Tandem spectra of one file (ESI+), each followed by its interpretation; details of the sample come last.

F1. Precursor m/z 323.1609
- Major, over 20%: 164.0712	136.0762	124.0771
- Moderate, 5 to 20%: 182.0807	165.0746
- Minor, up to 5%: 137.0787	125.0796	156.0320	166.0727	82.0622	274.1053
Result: Best ion formula, uncertain: C16H23N2O5+. Confidence 0.51. tR 3.3 min.
Peak assignments: 136.0762 C8H10NO+; 164.0712 C9H10NO2+; 182.0807 C9H12NO3+

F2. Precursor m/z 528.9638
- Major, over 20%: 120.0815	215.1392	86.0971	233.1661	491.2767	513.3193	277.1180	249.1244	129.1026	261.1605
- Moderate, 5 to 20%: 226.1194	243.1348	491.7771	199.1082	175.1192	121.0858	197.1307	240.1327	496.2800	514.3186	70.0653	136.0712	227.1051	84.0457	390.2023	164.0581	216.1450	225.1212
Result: By mass alone: 129.1026 C6H13N2O+, 120.0815 C8H10N+, 86.0971 C5H12N+, 70.0653 C4H8N+. No confident formula. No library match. tR 3.4 min.

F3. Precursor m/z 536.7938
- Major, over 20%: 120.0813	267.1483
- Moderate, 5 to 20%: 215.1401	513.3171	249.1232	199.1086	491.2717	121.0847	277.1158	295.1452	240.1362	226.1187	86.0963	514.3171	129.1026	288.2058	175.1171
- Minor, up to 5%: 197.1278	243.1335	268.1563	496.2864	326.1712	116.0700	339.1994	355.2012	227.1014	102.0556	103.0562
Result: By mass alone: 129.1026 C6H13N2O+, 120.0813 C8H10N+, 86.0963 C5H12N+. No confident formula. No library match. tR 3.4 min.

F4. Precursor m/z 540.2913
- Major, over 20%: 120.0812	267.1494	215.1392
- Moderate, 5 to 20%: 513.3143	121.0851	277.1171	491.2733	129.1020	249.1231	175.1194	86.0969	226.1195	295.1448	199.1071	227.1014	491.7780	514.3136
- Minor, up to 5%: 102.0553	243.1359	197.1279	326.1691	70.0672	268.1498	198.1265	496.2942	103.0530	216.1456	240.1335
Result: By mass alone: 120.0812 C8H10N+, 86.0969 C5H12N+. No confident formula. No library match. tR 3.4 min.

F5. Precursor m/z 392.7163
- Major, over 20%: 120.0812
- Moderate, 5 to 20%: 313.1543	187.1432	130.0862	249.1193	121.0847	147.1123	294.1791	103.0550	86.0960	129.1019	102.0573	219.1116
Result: By mass alone: 120.0812 C8H10N+, 103.0550 C8H7+, 86.0960 C5H12N+. No confident formula. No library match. tR 3.5 min.

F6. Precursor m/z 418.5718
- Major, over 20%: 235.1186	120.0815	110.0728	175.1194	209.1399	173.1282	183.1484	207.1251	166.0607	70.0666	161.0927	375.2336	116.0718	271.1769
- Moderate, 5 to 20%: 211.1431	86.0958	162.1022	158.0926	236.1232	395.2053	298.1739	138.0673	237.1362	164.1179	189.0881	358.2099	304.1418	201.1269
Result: By mass alone: 166.0607 C7H8N3O2+, 164.1179 C9H14N3+, 162.1022 C9H12N3+, 161.0927 C6H13N2O3+, 158.0926 C6H12N3O2+, 120.0815 C8H10N+, 86.0958 C5H12N+. No confident formula. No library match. tR 3.6 min.

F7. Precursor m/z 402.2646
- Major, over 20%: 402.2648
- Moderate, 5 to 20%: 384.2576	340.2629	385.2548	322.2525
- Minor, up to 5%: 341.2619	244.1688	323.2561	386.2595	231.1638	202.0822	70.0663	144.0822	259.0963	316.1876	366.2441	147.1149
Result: Best ion formula, uncertain: C24H36NO4+. This scan alone may not settle the call. tR 3.6 min.

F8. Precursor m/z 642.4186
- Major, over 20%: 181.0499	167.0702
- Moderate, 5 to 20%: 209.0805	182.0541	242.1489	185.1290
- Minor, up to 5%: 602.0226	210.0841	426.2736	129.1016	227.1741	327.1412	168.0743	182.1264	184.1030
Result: Ion C30H56N7O8+, likely [M+H]+ of C30H55N7O8; structure open. This scan alone may not settle the call. Confidence 0.90. tR 3.7 min.
Peak assignments: 167.0702 C9H11O3+; 181.0499 C9H9O4+; 185.1290 C9H17N2O2+; 209.0805 C11H13O4+

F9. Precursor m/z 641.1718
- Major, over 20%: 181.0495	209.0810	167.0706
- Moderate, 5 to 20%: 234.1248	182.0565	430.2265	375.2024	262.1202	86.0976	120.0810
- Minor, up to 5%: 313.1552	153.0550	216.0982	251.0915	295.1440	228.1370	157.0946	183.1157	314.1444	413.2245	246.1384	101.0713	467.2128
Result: Ion C28H33O17+, likely [M+H]+ of C28H32O17; structure open. Another ion of the same compound would help confirm this. Confidence 0.80. tR 3.8 min.
Peak assignments: 153.0550 C8H9O3+; 167.0706 C9H11O3+; 181.0495 C9H9O4+; 209.0810 C11H13O4+; 234.1248 C14H18O3+•

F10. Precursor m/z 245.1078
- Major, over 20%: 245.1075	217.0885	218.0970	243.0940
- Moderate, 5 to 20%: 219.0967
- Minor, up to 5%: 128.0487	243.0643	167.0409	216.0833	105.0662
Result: Best ion formula, uncertain: C17H13N2+. This spectrum alone may not be enough to confirm it. Confidence 0.58. tR 4.1 min.
Peak assignments: 217.0885 C16H11N+•; 218.0970 C16H12N+ (HCN lost); 245.1075 C17H13N2+ (precursor)

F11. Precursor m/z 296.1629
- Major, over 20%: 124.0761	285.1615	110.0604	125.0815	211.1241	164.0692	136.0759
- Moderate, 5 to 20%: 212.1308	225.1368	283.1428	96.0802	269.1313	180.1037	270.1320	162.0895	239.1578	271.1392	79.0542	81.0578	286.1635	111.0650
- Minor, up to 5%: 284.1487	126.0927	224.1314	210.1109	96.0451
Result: By mass alone: 124.0761 C7H10NO+, 110.0604 C6H8NO+, 79.0542 C6H7+. No confident formula. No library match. tR 4.2 min.

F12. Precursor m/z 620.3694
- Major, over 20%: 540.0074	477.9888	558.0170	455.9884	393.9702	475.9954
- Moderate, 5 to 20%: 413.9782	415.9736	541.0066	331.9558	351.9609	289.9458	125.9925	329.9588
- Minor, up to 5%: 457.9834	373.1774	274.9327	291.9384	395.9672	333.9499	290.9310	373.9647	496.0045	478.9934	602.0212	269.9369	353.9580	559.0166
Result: Best ion formula, uncertain: C31H50N5O8+. This scan alone may not settle the call. Some main peaks are unassigned, so the spectrum may be mixed. tR 4.3 min.

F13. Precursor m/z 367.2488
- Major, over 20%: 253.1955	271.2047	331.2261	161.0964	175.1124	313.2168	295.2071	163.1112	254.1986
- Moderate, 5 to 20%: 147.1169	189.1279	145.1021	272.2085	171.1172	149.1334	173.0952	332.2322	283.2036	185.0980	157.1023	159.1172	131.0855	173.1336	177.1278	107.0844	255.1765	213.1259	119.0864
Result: Tentatively Cortolone, CC12CCC(O)CC1CCC1C2C(=O)CC2(C)C1CCC2(O)C(O)CO (C21H34O5, [M+H]+). Likely class: Steroids and steroid derivatives. Confidence 0.55. tR 4.4 min.
Structure candidates for C21H34O5 [M+H]+, most likely first: Cortolone, CC12CCC(O)CC1CCC1C2C(=O)CC2(C)C1CCC2(O)C(O)CO, p=55%; other, p=45%
Peak assignments: 119.0864 C9H11+; 131.0855 C10H11+; 145.1021 C11H13+; 147.1169 C11H15+; 149.1334 C11H17+; 157.1023 C12H13+; 159.1172 C12H15+; 161.0964 C11H13O+; 163.1112 C11H15O+; 171.1172 C13H15+; 173.1336 C13H17+; 175.1124 C12H15O+; 177.1278 C12H17O+; 189.1279 C13H17O+; 253.1955 C19H25+; 295.2071 C21H27O+ (H8O4 lost); 313.2168 C21H29O2+ (3 H2O lost); 331.2261 C21H31O3+ (2 H2O lost)

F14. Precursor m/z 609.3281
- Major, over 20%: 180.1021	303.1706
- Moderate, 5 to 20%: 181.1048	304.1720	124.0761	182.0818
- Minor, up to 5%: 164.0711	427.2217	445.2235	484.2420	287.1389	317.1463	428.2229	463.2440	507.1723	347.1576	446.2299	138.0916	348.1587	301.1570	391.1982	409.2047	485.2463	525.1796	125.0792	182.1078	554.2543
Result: Ion C33H45N4O7+, likely [M+H]+ of C33H44N4O7; structure open. Confidence 0.87. tR 4.6 min.
Structure candidates for C33H44N4O7 [M+H]+, most likely first: CCC1=C(C)C(Cc2[nH]c(Cc3[nH]c(CC4NC(=O)C(C)=C4CCO)c(C)c3CCC(=O)O)c(CCC(=O)O)c2C)NC1=O, p=30%; CC=C1C(=O)NC(Cc2[nH]c(Cc3[nH]c(=CC4NC(=O)C(C)C4CC)c(=CO)c3CCC(=O)O)c(CCC(=O)O)c2C)C1C, p=4%; CCC1C(=O)NC(Cc2[nH]c(Cc3[nH]c(C=C4NC(=O)C(C)C4CC)c(C)c3CCC(=O)O)c(CCC(=O)O)c2C)C1=CO, p=4%; other, p=62%
Peak assignments: 124.0761 C7H10NO+; 164.0711 C9H10NO2+; 180.1021 C10H14NO2+; 182.0818 C9H12NO3+; 303.1706 C17H23N2O3+

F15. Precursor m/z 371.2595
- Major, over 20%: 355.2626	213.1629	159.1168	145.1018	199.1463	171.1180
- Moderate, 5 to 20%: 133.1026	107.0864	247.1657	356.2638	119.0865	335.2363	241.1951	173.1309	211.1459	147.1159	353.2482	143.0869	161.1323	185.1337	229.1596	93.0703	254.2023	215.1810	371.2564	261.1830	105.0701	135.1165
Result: Composition C24H35O3+; not identified further. tR 4.6 min.

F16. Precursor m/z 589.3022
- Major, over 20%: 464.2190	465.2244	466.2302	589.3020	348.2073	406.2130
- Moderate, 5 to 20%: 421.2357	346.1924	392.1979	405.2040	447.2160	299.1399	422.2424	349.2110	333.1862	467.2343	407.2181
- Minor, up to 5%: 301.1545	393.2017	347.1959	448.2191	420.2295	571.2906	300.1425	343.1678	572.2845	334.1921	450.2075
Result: Ion C33H41N4O6+, likely [M+H]+ of C33H40N4O6; structure open. Confidence 0.87. tR 4.7 min.
Structure candidates for C33H40N4O6 [M+H]+, most likely first: CC=C1C(=CC2=NC(=Cc3[nH]c(CC4NC(=O)C(CC)=C4C)c(C)c3CCC(=O)O)C(CCC(=O)O)=C2C)NC(=O)C1C (in silico), p=13%; other, p=87%
Peak assignments: 299.1399 C17H19N2O3+; 333.1862 C23H25O2+; 346.1924 C22H24N3O+; 348.2073 C22H26N3O+; 392.1979 C23H26N3O3+; 405.2040 C21H29N2O6+; 406.2130 C24H28N3O3+; 421.2357 C22H33N2O6+; 464.2190 C26H30N3O5+; 589.3020 C33H41N4O6+ (precursor)

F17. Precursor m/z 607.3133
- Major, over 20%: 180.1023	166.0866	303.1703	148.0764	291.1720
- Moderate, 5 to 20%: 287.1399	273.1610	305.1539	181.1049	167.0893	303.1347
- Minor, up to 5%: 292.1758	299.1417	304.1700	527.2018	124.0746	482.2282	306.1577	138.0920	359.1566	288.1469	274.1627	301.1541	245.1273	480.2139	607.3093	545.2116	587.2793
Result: Best ion formula, uncertain: C33H43N4O7+. Likely class: Tetrapyrroles and derivatives. Confidence 0.88. tR 4.8 min.
Peak assignments: 148.0764 C9H10NO+; 166.0866 C9H12NO2+; 180.1023 C10H14NO2+; 273.1610 C16H21N2O2+; 287.1399 C16H19N2O3+; 291.1720 C16H23N2O3+; 303.1347 C16H19N2O4+; 303.1703 C17H23N2O3+; 304.1700 C21H22NO+; 305.1539 C21H21O2+; 482.2282 C26H32N3O6+; 607.3093 C33H43N4O7+ (precursor)

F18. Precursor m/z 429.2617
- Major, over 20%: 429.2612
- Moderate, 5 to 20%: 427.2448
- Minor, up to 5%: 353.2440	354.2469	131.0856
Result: Best ion formula, uncertain: C24H38NaO5+. tR 5.0 min.

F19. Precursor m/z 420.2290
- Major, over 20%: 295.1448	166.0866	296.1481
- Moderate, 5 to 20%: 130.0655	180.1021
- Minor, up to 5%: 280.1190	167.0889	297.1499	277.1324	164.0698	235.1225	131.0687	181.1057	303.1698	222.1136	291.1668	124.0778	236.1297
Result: Best ion formula, uncertain: C25H30N3O3+. Confidence 0.61. tR 5.1 min.
Peak assignments: 130.0655 C9H8N+; 166.0866 C9H12NO2+; 180.1021 C10H14NO2+; 295.1448 C18H19N2O2+

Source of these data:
Organism or sample type: Acinonyx jubatus
MS platform: maXis
Material: feces
Method: C18 UHPLC, maXis Q-TOF, positive mode
Treatment: diet transition phase 3
Extract: 50% methanol
Dataset: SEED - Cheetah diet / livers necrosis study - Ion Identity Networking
Tags: cheetah, liver, diet, food, fecal
Repository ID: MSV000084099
